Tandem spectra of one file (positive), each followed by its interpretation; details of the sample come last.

dict(title="F1", selectedIonMz=673.3076, msms=[(103.039, 31, "C4H7O3+"), (127.038, 78, "C6H7O3+"), (137.096, 48, "C9H13O+"), (145.049, 100, "C6H9O4+"), (163.060, 42, "C6H11O5+"), (165.091, 21, "C10H13O2+"), (205.070, 10, "C8H13O6+"), (257.189, 21, "C18H25O+"), (267.174, 25, "C19H23O+"), (271.081, 15, "C12H15O7+"), (275.200, 19, "C18H27O2+"), (285.184, 40, "C19H25O2+"), (303.194, 17, "C19H27O3+"), (307.101, 18, "C12H19O9+"), (313.180, 33, "C20H25O3+"), (331.191, 46), (349.200, 31, "C20H29O5+"), (367.213, 34)])
Assignment: Ion C32H49O15+, likely [M+H]+ of C32H48O15; structure open. (p = 0.81). RT 248 s.

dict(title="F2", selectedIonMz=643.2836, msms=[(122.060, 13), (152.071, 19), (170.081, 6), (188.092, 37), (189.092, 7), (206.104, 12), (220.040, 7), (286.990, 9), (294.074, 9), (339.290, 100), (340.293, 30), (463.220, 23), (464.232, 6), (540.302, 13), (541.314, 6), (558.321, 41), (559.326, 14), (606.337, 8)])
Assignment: Precursor loses C6H12O6 to 463.220. Small ions: 152.071 C8H10NO2+, 122.060 C7H8NO+. RT 418 s.

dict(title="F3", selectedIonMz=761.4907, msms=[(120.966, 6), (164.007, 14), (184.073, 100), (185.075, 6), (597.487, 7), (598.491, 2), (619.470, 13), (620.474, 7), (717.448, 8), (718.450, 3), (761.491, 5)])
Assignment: Tentative composition C41H72NNaO8P+. The selected precursor is its M+1 isotope peak. (p = 0.83). RT 610 s.

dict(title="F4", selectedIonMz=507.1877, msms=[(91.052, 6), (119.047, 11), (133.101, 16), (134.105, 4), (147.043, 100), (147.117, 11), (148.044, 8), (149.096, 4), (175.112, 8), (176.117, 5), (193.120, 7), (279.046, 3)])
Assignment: Small ions: 147.117 C11H15+, 133.101 C10H13+. RT 251 s.

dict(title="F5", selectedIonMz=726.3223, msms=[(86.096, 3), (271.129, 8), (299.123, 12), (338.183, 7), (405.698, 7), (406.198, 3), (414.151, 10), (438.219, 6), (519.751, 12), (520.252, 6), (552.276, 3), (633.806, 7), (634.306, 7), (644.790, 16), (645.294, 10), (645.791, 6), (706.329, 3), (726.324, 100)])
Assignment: Small ions: 86.096 C5H12N+. RT 224 s.

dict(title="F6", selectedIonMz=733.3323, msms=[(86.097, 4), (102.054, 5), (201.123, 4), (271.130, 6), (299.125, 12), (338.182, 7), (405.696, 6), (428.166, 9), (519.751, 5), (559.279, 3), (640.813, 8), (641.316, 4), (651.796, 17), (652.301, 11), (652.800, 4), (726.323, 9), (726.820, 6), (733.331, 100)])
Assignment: Small ions: 102.054 C4H8NO2+, 86.097 C5H12N+. RT 225 s.

dict(title="F7", selectedIonMz=483.1849, msms=[(136.060, 5), (147.042, 3), (148.059, 3), (170.080, 7, "C8H12NO3+"), (188.072, 3), (198.078, 4), (210.054, 4), (216.086, 14), (218.103, 97, "C10H12N5O+"), (219.105, 11), (236.114, 26, "C10H14N5O2+"), (351.140, 100, "C14H19N6O5+"), (352.143, 19), (353.144, 4)])
Assignment: Ion C19H27N6O9+, likely [M+H]+ of C19H26N6O9; structure open. (p = 0.86). RT 87 s.
Chance of each structure for C19H26N6O9 [M+H]+: O=C(O)CC(NC(=O)CCCCNc1ncnc2c1ncn2C1OC(CO)C(O)C1O)C(=O)O (in silico) (13%); not listed (87%)

dict(title="F8", selectedIonMz=615.0957, msms=[(119.048, 3), (147.044, 100, "C9H7O2+"), (148.047, 7), (169.025, 82, "C9H6NaO2+"), (170.029, 9), (173.004, 24, "C4H6NaO6+"), (187.036, 6, "C9H8NaO3+"), (188.066, 6), (267.040, 4), (317.112, 26, "C19H18NaO3+"), (318.110, 5), (319.042, 79), (320.048, 8), (371.069, 4)])
Assignment: [2M+Na]+ of C13H12O8; best candidate, uncertain: Coutaric acid, O=C(C=Cc1ccc(O)cc1)OC(C(=O)O)C(O)C(=O)O. Class: Cinnamic acids and derivatives. Another ion of the same compound would help confirm this. (p = 0.69). RT 92 s.

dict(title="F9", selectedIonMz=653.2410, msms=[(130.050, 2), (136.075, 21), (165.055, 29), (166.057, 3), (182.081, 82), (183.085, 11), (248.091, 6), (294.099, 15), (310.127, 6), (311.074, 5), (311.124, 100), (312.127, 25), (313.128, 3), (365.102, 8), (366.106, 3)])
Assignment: Candidate ion formulas, none certain: C26H41N2O17+ (100% of fragment height). RT 37 s.

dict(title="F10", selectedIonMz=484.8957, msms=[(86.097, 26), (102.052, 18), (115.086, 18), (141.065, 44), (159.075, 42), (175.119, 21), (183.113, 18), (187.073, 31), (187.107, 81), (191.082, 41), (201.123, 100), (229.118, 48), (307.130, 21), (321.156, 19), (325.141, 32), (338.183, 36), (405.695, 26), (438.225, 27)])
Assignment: Small ions: 159.075 C6H11N2O3+, 141.065 C6H9N2O2+, 115.086 C5H11N2O+, 86.097 C5H12N+. RT 194 s.

dict(title="F11", selectedIonMz=319.0423, msms=[(119.050, 20, "C8H7O+"), (147.044, 100, "C9H7O2+"), (148.047, 16), (169.025, 26, "C9H6NaO2+"), (173.004, 8, "C4H6NaO6+"), (257.036, 5)])
Assignment: The ion is C13H12NaO8+. Class: Cinnamic acids and derivatives. (p = 0.99). RT 90 s.

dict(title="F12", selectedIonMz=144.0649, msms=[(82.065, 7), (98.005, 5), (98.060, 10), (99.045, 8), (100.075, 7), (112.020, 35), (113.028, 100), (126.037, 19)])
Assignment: Small ions: 99.045 C5H7O2+, 98.060 C5H8NO+, 82.065 C5H8N+. RT 28 s.

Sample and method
Source given for the study: food metagenome
Acquired on: maXis
Method: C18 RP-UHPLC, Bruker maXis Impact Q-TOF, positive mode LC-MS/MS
Material: food and beverage
Extract: ethanol
Dataset: Global Foodomics dataset 3500
Keywords: food
